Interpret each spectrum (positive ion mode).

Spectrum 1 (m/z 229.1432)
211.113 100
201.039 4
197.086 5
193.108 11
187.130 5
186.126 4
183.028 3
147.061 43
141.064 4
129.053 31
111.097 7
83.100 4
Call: Ion formula C12H21O4+; adduct and structure open. This scan alone may not settle the call. Much of the strong signal is not assigned to this ion. tR 551 s.

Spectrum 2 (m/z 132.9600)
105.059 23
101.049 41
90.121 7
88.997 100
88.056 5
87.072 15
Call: Reads as inorganic or metal-containing ion. This scan alone may not settle the call. tR 552 s.

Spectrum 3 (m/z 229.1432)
211.132 100 C12H19O3+ (H2O lost)
201.186 4
197.014 6
193.091 12
187.153 6
186.144 4
183.013 3
147.099 41
141.154 4
129.063 36
111.111 7
88.105 4
83.076 5
Call: Ion C12H21O4+, likely [M+H]+ of C12H20O4; structure open. This scan alone may not settle the call. tR 552 s.

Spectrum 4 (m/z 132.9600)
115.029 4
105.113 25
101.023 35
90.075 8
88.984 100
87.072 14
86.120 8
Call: Reads as inorganic or metal-containing ion. This scan alone may not settle the call. tR 553 s.

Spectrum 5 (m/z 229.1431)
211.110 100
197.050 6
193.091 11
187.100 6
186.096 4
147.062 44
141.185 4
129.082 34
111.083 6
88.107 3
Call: Tentative composition C12H21O4+. This scan alone may not settle the call. Much of the strong signal is not assigned to this ion. tR 553 s.

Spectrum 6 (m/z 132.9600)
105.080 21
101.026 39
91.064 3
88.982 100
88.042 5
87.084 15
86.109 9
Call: Reads as inorganic or metal-containing ion. This scan alone may not settle the call. tR 554 s.

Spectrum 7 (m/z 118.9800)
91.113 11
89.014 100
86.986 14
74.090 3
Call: Reads as inorganic or metal-containing ion. This scan alone may not settle the call. tR 554 s.

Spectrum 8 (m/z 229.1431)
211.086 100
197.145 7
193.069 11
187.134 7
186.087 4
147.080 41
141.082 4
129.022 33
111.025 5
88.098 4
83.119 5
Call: Tentative composition C12H21O4+. This scan alone may not settle the call. Much of the strong signal is not assigned to this ion. tR 554 s.

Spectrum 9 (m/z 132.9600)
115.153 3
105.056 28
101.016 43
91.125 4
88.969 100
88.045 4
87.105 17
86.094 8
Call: Reads as inorganic or metal-containing ion. This scan alone may not settle the call. tR 555 s.

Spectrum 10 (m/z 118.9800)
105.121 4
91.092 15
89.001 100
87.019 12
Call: Reads as inorganic or metal-containing ion. This scan alone may not settle the call. tR 555 s.

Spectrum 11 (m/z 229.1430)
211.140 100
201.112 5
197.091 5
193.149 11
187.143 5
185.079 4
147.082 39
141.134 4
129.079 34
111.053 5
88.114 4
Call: Ion formula C12H21O4+; adduct and structure open. This scan alone may not settle the call. Much of the strong signal is not assigned to this ion. tR 555 s.

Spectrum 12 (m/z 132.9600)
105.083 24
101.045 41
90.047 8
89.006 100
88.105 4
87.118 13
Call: Reads as inorganic or metal-containing ion. This scan alone may not settle the call. tR 556 s.

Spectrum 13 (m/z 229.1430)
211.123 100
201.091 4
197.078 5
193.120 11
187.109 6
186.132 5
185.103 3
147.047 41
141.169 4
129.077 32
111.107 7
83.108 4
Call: Ion formula C12H21O4+; adduct and structure open. This scan alone may not settle the call. Much of the strong signal is not assigned to this ion. tR 556 s.

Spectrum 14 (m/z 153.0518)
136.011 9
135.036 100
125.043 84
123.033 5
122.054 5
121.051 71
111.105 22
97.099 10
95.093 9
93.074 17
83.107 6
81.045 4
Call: Tentative composition C4H5N6O+. Much of the strong signal is not assigned to this ion. tR 556 s.

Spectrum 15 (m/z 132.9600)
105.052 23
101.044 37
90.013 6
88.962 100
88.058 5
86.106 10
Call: Reads as inorganic or metal-containing ion. This scan alone may not settle the call. tR 557 s.

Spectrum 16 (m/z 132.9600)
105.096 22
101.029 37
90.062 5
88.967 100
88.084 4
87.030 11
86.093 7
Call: Reads as inorganic or metal-containing ion. This scan alone may not settle the call. tR 558 s.

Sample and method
Source: Homo sapiens
Mass spectrometer: LTQ Orbitrap Velos (Thermo Scientific)
Material: maternal plasma
Project: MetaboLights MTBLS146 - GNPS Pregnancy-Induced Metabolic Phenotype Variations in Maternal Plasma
